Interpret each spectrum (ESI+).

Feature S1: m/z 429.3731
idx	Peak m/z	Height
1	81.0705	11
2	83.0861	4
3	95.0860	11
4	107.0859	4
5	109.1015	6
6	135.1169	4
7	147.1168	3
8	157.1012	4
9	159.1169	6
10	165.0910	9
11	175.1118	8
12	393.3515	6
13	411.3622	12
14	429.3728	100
[M+H]+ of C29H48O2; a weak lead is CCC(CCC(C)C1CCC2C3C(=O)C=C4CC(O)CCC4(C)C3CCC12C)C(C)C or something close to it. Likely class: Steroids and steroid derivatives. Estimated probability 0.51. It comes off at 666 s.
Annotated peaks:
m/z 81.0705 C6H9+
m/z 83.0861 C6H11+
m/z 95.0860 C7H11+
m/z 107.0859 C8H11+
m/z 109.1015 C8H13+
m/z 135.1169 C10H15+
m/z 147.1168 C11H15+
m/z 157.1012 C12H13+
m/z 159.1169 C12H15+
m/z 165.0910 C10H13O2+
m/z 175.1118 C12H15O+
m/z 393.3515 C29H45+ (loss of 2 H2O)
m/z 411.3622 C29H47O+ (loss of H2O)
m/z 429.3728 C29H49O2+ precursor
Structure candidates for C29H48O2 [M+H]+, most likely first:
CCC(CCC(C)C1CCC2C3C(=O)C=C4CC(O)CCC4(C)C3CCC12C)C(C)C (0.36)
Stigmastane-3,6-dione, CCC(CCC(C)C1CCC2C3CC(=O)C4CC(=O)CCC4(C)C3CCC12C)C(C)C (0.05)
CCC(CCC(C)C1CCC2C3C(C=O)=C4CC(O)CCC4(C)C3CCC12C)C(C)C (0.05)
CCC(CCC(C)C1CCC2C3C(=O)C(=O)C4CCCCC4(C)C3CCC12C)C(C)C (0.04)
CC(C)C(CCO)CCC(C)C1CCC2C3C(=O)C=C4CCCCC4(C)C3CCC12C (0.03)
something else (0.47)

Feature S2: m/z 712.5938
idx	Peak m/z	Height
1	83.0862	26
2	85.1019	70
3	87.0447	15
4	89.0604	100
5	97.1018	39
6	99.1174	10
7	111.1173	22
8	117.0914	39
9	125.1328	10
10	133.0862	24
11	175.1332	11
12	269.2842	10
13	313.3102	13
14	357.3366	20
Tentative composition C38H82NO10+. Estimated probability 0.65. It comes off at 668 s.
Annotated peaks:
m/z 83.0862 C6H11+
m/z 85.1019 C6H13+
m/z 87.0447 C4H7O2+
m/z 97.1018 C7H13+
m/z 99.1174 C7H15+
m/z 111.1173 C8H15+
m/z 117.0914 C6H13O2+
m/z 125.1328 C9H17+
m/z 175.1332 C9H19O3+
m/z 269.2842 C18H37O+
m/z 313.3102 C20H41O2+
m/z 357.3366 C22H45O3+

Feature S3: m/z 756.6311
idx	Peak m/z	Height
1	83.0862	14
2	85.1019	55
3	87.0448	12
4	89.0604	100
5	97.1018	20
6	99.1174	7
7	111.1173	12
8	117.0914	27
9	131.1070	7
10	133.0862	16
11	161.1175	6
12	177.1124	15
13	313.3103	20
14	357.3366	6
Low-mass fragments fit 161.1175 C8H17O3+, 133.0862 C6H13O3+, 131.1070 C7H15O2+, 117.0914 C6H13O2+, 111.1173 C8H15+, 99.1174 C7H15+, 97.1018 C7H13+, 89.0604 C4H9O2+, 87.0448 C4H7O2+, 85.1019 C6H13+, 83.0862 C6H11+. Commonly read as 133.0862 (polyethylene glycol unit), 89.0604 (polyethylene glycol unit), though other structures fit. It comes off at 668 s.

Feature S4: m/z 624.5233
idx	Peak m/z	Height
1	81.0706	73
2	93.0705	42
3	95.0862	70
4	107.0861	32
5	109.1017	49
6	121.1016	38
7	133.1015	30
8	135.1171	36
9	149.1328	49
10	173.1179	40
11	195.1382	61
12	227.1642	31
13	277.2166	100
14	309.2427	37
C37H70NO6+; most likely C37H66O6 as [M+NH4]+. No structure assigned. Estimated probability 0.81. It comes off at 666 s.
Annotated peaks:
m/z 81.0706 C6H9+
m/z 93.0705 C7H9+
m/z 95.0862 C7H11+
m/z 107.0861 C8H11+
m/z 109.1017 C8H13+
m/z 121.1016 C9H13+
m/z 133.1015 C10H13+
m/z 135.1171 C10H15+
m/z 149.1328 C11H17+
m/z 173.1179 C9H17O3+
m/z 195.1382 C12H19O2+
m/z 227.1642 C13H23O3+
m/z 277.2166 C18H29O2+
m/z 309.2427 C19H33O3+

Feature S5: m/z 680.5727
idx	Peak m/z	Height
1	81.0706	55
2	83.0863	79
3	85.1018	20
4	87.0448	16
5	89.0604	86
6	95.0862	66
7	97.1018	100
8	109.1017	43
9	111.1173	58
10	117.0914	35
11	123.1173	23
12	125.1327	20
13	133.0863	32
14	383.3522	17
Low-mass fragments fit 133.0863 C6H13O3+, 125.1327 C9H17+, 123.1173 C9H15+, 117.0914 C6H13O2+, 111.1173 C8H15+, 109.1017 C8H13+, 97.1018 C7H13+, 95.0862 C7H11+, 89.0604 C4H9O2+, 87.0448 C4H7O2+, 85.1018 C6H13+, 83.0863 C6H11+, 81.0706 C6H9+. Commonly read as 133.0863 (polyethylene glycol unit), 89.0604 (polyethylene glycol unit), though other structures fit. It comes off at 665 s.

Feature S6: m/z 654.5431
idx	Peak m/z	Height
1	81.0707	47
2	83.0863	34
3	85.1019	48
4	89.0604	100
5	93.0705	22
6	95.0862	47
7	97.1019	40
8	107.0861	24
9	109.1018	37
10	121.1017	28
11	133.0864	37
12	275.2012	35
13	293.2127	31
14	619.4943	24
Low-mass fragments fit 133.0864 C6H13O3+, 121.1017 C9H13+, 109.1018 C8H13+, 107.0861 C8H11+, 97.1019 C7H13+, 95.0862 C7H11+, 93.0705 C7H9+, 89.0604 C4H9O2+, 85.1019 C6H13+, 83.0863 C6H11+, 81.0707 C6H9+. Commonly read as 133.0864 (polyethylene glycol unit), 89.0604 (polyethylene glycol unit), though other structures fit. It comes off at 667 s.

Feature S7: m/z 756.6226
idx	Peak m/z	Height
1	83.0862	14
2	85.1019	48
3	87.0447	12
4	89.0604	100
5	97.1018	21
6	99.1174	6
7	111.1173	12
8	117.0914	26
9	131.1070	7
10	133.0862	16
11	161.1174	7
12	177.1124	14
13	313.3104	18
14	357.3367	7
C40H86NO11+; most likely C40H82O11 as [M+NH4]+. No structure assigned. Estimated probability 0.80. It comes off at 666 s.
Annotated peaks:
m/z 83.0862 C6H11+
m/z 85.1019 C6H13+
m/z 87.0447 C4H7O2+
m/z 97.1018 C7H13+
m/z 99.1174 C7H15+
m/z 111.1173 C8H15+
m/z 117.0914 C6H13O2+
m/z 131.1070 C7H15O2+
m/z 161.1174 C8H17O3+
m/z 313.3104 C20H41O2+
m/z 357.3367 C22H45O3+
Structure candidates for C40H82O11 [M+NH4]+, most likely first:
CCCCCCCCCCCCCCOCCOCCOCCOCCOCCOCCOCCOCCOCCOCCOCCCCCC (in silico) (0.05)
CCCCCCCCCCCCCCOCC(C)OCC(C)OCC(C)OCC(C)OCC(C)OCC(C)OCCOCCOCCOCCO (0.05)
something else (0.90)

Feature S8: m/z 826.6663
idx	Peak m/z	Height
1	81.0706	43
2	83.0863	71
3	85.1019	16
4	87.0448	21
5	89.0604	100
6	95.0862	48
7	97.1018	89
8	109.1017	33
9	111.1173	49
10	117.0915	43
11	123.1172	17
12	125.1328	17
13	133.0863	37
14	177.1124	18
Tentative composition C44H92NO12+. Another ion of the same compound would help confirm this. Estimated probability 0.56. It comes off at 667 s.
Annotated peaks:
m/z 81.0706 C6H9+
m/z 83.0863 C6H11+
m/z 85.1019 C6H13+
m/z 87.0448 C4H7O2+
m/z 95.0862 C7H11+
m/z 97.1018 C7H13+
m/z 109.1017 C8H13+
m/z 111.1173 C8H15+
m/z 117.0915 C6H13O2+
m/z 123.1172 C9H15+
m/z 125.1328 C9H17+

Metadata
Source: Mus musculus
MS platform: Q Exactive
Preparation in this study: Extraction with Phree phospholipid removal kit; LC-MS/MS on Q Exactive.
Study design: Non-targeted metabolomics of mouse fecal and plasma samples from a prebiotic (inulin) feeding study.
Material: feces
Treatment: inulin prebiotic
Extract: Phree phospholipid removal kit
Dataset: Plasma and Fecal Samples
